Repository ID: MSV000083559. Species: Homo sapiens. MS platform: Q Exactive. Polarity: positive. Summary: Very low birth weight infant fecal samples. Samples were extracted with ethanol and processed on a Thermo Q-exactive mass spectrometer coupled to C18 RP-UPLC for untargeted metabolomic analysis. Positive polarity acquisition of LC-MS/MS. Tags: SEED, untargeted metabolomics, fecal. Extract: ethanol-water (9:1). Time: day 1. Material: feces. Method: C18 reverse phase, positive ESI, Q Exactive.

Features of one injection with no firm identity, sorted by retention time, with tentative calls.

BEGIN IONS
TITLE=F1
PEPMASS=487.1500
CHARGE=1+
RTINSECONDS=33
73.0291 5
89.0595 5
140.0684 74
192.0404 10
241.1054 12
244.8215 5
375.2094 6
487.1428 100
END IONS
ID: By mass alone: 89.0595 C4H9O2+, 73.0291 C3H5O2+.

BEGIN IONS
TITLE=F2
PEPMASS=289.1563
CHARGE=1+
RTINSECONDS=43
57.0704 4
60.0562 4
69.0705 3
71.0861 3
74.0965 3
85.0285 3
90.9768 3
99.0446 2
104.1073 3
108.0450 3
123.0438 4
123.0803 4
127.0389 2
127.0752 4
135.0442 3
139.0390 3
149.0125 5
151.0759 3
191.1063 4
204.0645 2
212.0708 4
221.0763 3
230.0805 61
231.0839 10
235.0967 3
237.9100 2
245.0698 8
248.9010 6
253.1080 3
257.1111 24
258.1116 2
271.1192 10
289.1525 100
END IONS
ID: By mass alone: 85.0285 C4H5O2+, 71.0861 C5H11+, 69.0705 C5H9+, 57.0704 C4H9+.

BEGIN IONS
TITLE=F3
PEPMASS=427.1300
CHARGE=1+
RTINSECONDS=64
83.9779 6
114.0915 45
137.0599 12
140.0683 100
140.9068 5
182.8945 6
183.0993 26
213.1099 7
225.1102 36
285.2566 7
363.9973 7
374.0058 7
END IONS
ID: Tentative formulas, best first: C20H24N2NaO5S+ (74% of fragment height).

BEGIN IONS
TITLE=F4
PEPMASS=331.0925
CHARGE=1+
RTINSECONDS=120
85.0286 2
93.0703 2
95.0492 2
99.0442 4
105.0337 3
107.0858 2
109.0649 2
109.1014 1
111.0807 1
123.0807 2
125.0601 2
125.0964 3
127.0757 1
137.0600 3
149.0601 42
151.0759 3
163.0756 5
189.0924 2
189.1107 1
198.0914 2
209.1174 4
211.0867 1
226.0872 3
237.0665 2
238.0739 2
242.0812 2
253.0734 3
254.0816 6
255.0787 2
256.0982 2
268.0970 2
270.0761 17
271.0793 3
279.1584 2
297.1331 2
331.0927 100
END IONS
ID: Tentative formulas, best first: C16H15N2O6+ (88% of fragment height). If right, neutral C16H14N2O6, [M+H]+. If C16H15N2O6+: peaks explained: 270.0761 C15H12NO4+, 256.0982 C15H14NO3+, 254.0816 C15H12NO3+, 242.0812 C14H12NO3+, 237.0665 C14H9N2O2+, 226.0872 C14H12NO2+, 189.0924 C12H13O2+, 163.0756 C10H11O2+, 151.0759 C9H11O2+, 149.0601 C9H9O2+, 137.0600 C8H9O2+, 125.0601 C7H9O2+, 107.0858 C8H11+, 105.0337 C7H5O+, 99.0442 C5H7O2+, 95.0492 C6H7O+, 85.0286 C4H5O2+.

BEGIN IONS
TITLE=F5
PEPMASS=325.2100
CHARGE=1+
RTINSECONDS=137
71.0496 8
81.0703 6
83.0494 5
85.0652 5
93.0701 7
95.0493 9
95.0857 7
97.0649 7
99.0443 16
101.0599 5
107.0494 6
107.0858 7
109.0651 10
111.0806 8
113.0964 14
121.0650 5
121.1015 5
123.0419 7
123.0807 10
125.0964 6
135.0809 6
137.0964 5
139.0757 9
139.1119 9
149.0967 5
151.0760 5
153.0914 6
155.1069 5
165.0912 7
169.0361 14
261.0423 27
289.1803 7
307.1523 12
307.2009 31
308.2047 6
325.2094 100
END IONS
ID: By mass alone: 125.0964 C8H13O+, 121.1015 C9H13+, 113.0964 C7H13O+, 109.0651 C7H9O+, 107.0858 C8H11+, 107.0494 C7H7O+, 101.0599 C5H9O2+, 99.0443 C5H7O2+, 95.0857 C7H11+, 95.0493 C6H7O+, 93.0701 C7H9+, 85.0652 C5H9O+, 83.0494 C5H7O+, 81.0703 C6H9+, 71.0496 C4H7O+.

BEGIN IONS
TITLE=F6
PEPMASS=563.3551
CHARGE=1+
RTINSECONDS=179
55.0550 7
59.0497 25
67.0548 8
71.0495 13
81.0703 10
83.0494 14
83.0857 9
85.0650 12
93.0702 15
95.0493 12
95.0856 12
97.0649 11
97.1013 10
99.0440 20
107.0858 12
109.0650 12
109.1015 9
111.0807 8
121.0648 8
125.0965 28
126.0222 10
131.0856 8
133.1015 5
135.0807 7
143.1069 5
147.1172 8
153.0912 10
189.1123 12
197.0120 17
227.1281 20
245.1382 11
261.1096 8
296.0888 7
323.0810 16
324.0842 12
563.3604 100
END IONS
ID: Tentative formulas, best first: C27H51N2O10+ (90% of fragment height). By mass alone: 147.1172 C11H15+, 135.0807 C9H11O+, 133.1015 C10H13+, 131.0856 C10H11+, 125.0965 C8H13O+, 111.0807 C7H11O+, 109.1015 C8H13+, 109.0650 C7H9O+, 107.0858 C8H11+, 97.1013 C7H13+, 95.0856 C7H11+, 93.0702 C7H9+, 85.0650 C5H9O+, 83.0857 C6H11+, 83.0494 C5H7O+, 81.0703 C6H9+, 71.0495 C4H7O+, 67.0548 C5H7+, 59.0497 C3H7O+, 55.0550 C4H7+.

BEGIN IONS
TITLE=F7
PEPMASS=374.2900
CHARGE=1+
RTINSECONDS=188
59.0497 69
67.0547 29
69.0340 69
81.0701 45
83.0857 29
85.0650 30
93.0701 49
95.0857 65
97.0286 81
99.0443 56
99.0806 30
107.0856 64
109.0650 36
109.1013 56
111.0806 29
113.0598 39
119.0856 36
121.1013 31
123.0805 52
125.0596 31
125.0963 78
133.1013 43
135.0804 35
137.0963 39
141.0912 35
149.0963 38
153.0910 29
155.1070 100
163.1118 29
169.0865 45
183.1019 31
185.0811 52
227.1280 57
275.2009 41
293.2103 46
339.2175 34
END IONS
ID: Tentative composition C20H40NO5+. (p = 0.56).
Fragment ions: 293.2103: C18H29O3+ (C2H11NO2 lost); 275.2009: C18H27O2+ (C2H13NO3 lost); 185.0811: C9H13O4+ (C11H27NO lost); 183.1019: C10H15O3+ (C10H25NO2 lost); 169.0865: C9H13O3+; 163.1118: C11H15O+; 155.1070: C9H15O2+; 153.0910: C9H13O2+; 149.0963: C10H13O+; 141.0912: C8H13O2+; 137.0963: C9H13O+; 135.0804: C9H11O+; 133.1013: C10H13+; 125.0963: C8H13O+; 125.0596: C7H9O2+; 123.0805: C8H11O+; 121.1013: C9H13+; 119.0856: C9H11+; 113.0598: C6H9O2+; 111.0806: C7H11O+; 109.1013: C8H13+; 109.0650: C7H9O+; 107.0856: C8H11+; 99.0806: C6H11O+; 99.0443: C5H7O2+; 97.0286: C5H5O2+; 95.0857: C7H11+; 93.0701: C7H9+; 85.0650: C5H9O+; 83.0857: C6H11+; 81.0701: C6H9+; 69.0340: C4H5O+; 67.0547: C5H7+; 59.0497: C3H7O+

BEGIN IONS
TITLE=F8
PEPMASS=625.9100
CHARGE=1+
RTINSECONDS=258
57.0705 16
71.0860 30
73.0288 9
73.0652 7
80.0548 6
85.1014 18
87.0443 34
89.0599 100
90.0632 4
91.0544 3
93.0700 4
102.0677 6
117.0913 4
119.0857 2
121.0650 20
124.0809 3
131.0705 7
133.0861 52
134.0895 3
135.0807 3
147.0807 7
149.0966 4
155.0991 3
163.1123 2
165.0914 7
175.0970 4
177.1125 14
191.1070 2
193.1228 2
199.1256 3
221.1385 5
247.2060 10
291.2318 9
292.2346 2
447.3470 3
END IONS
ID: By mass alone: 131.0705 C6H11O3+, 89.0599 C4H9O2+, 87.0443 C4H7O2+, 85.1014 C6H13+, 73.0652 C4H9O+, 73.0288 C3H5O2+, 71.0860 C5H11+, 57.0705 C4H9+. Possible markers: 89.0599 (polyethylene glycol unit).

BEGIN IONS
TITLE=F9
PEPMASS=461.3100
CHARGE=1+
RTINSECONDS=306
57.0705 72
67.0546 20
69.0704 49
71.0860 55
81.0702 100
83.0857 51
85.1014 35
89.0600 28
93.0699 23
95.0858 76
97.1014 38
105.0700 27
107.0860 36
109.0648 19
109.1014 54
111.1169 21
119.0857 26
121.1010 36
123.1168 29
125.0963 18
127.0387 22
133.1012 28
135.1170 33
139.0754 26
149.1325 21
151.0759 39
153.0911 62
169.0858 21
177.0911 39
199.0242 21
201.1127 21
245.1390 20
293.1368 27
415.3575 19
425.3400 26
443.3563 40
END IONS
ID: Tentative formulas, best first: C24H45O8+ (95% of fragment height). By mass alone: 149.1325 C11H17+, 135.1170 C10H15+, 133.1012 C10H13+, 123.1168 C9H15+, 121.1010 C9H13+, 119.0857 C9H11+, 111.1169 C8H15+, 109.1014 C8H13+, 107.0860 C8H11+, 105.0700 C8H9+, 97.1014 C7H13+, 95.0858 C7H11+, 93.0699 C7H9+, 89.0600 C4H9O2+, 85.1014 C6H13+, 83.0857 C6H11+, 81.0702 C6H9+, 71.0860 C5H11+, 69.0704 C5H9+, 67.0546 C5H7+, 57.0705 C4H9+. Possible markers: 89.0600 (polyethylene glycol unit).

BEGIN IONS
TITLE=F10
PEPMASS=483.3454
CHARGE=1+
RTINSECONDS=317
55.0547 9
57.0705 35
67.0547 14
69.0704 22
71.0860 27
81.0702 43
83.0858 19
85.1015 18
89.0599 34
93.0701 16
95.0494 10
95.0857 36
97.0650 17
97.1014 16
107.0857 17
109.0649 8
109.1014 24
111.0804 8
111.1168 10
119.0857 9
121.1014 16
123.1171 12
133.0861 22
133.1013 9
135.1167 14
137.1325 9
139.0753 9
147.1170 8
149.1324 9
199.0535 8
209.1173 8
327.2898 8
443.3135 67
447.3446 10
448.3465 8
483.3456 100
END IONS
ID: Tentative composition C29H48NaO4+. Another ion of the same compound would help confirm this. (p = 0.68).
Fragment ions: 483.3456: precursor; 443.3135: C26H44NaO4+ (C3H4 lost); 327.2898: C20H39O3+ (C9H9NaO lost); 209.1173: C12H17O3+; 149.1324: C11H17+; 147.1170: C11H15+; 139.0753: C8H11O2+; 137.1325: C10H17+; 135.1167: C10H15+; 133.1013: C10H13+; 123.1171: C9H15+; 121.1014: C9H13+; 119.0857: C9H11+; 111.1168: C8H15+; 111.0804: C7H11O+; 109.1014: C8H13+; 109.0649: C7H9O+; 107.0857: C8H11+; 97.1014: C7H13+; 97.0650: C6H9O+; 95.0857: C7H11+; 95.0494: C6H7O+; 93.0701: C7H9+; 85.1015: C6H13+; 83.0858: C6H11+; 81.0702: C6H9+; 71.0860: C5H11+; 69.0704: C5H9+; 67.0547: C5H7+; 57.0705: C4H9+; 55.0547: C4H7+

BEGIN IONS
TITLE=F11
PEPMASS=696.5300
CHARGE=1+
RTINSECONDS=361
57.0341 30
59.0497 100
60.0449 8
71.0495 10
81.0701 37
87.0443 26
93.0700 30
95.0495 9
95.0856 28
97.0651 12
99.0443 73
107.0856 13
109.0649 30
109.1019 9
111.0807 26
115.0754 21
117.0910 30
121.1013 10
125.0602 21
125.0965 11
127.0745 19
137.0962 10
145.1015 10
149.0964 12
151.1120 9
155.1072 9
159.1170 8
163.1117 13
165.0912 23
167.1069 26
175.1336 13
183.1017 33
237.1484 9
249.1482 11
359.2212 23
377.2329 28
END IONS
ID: By mass alone: 159.1170 C12H15+, 155.1072 C9H15O2+, 151.1120 C10H15O+, 149.0964 C10H13O+, 145.1015 C11H13+, 125.0965 C8H13O+, 125.0602 C7H9O2+, 121.1013 C9H13+, 111.0807 C7H11O+, 109.1019 C8H13+, 107.0856 C8H11+, 99.0443 C5H7O2+, 97.0651 C6H9O+, 95.0856 C7H11+, 95.0495 C6H7O+, 93.0700 C7H9+, 87.0443 C4H7O2+, 81.0701 C6H9+, 71.0495 C4H7O+, 60.0449 C2H6NO+, 59.0497 C3H7O+, 57.0341 C3H5O+.

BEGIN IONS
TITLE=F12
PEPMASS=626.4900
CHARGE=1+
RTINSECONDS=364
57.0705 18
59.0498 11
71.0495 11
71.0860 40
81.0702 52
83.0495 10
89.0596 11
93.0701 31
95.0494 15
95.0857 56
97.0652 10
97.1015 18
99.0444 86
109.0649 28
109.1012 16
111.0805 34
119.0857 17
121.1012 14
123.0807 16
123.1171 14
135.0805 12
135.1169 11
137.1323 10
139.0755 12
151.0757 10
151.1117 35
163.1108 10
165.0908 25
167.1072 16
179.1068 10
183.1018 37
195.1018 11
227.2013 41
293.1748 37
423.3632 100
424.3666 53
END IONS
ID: Tentative formulas, best first: C38H64N3O4+ (100% of fragment height). By mass alone: 137.1323 C10H17+, 135.1169 C10H15+, 123.1171 C9H15+, 121.1012 C9H13+, 119.0857 C9H11+, 109.1012 C8H13+, 99.0444 C5H7O2+, 97.1015 C7H13+, 97.0652 C6H9O+, 95.0857 C7H11+, 95.0494 C6H7O+, 93.0701 C7H9+, 89.0596 C4H9O2+, 83.0495 C5H7O+, 81.0702 C6H9+, 71.0860 C5H11+, 71.0495 C4H7O+, 59.0498 C3H7O+, 57.0705 C4H9+.

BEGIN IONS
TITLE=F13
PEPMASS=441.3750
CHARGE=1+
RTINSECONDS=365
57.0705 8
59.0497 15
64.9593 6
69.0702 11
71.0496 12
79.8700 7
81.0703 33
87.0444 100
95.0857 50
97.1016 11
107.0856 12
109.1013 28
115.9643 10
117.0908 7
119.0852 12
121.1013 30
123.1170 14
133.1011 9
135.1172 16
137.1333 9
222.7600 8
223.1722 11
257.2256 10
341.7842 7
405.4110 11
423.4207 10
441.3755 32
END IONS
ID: C30H49O2+; most likely C30H48O2 as [M+H]+. No structure assigned. (p = 0.88).
Fragment ions: 441.3755: precursor; 257.2256: C19H29+ (C11H20O2 lost); 137.1333: C10H17+; 135.1172: C10H15+; 133.1011: C10H13+; 123.1170: C9H15+; 121.1013: C9H13+; 119.0852: C9H11+; 117.0908: C6H13O2+; 109.1013: C8H13+; 107.0856: C8H11+; 97.1016: C7H13+; 95.0857: C7H11+; 87.0444: C4H7O2+; 81.0703: C6H9+; 71.0496: C4H7O+; 69.0702: C5H9+; 59.0497: C3H7O+; 57.0705: C4H9+

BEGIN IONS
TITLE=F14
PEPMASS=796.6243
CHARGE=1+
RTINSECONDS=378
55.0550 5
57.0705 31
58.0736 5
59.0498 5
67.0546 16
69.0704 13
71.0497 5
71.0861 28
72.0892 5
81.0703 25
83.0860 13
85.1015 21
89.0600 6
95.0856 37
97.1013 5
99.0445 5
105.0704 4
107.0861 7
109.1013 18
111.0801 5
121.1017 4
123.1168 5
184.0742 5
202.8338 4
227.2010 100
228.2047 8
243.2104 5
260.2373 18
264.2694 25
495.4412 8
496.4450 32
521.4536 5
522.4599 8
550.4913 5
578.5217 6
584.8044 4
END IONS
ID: By mass alone: 123.1168 C9H15+, 109.1013 C8H13+, 107.0861 C8H11+, 99.0445 C5H7O2+, 95.0856 C7H11+, 89.0600 C4H9O2+, 85.1015 C6H13+, 83.0860 C6H11+, 81.0703 C6H9+, 71.0861 C5H11+, 69.0704 C5H9+, 67.0546 C5H7+, 57.0705 C4H9+.

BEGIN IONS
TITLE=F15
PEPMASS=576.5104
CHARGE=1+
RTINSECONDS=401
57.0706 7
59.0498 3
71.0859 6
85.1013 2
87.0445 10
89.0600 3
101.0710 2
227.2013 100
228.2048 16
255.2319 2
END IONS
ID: Tentative formulas, best first: C35H66N3O3+ (71% of fragment height). By mass alone: 87.0445 C4H7O2+, 71.0859 C5H11+, 57.0706 C4H9+.

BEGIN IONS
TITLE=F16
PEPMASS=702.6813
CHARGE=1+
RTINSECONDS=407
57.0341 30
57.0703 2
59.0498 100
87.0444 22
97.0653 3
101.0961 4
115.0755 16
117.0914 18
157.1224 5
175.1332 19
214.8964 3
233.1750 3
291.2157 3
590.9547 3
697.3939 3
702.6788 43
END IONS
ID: By mass alone: 117.0914 C6H13O2+, 87.0444 C4H7O2+, 59.0498 C3H7O+, 57.0341 C3H5O+.
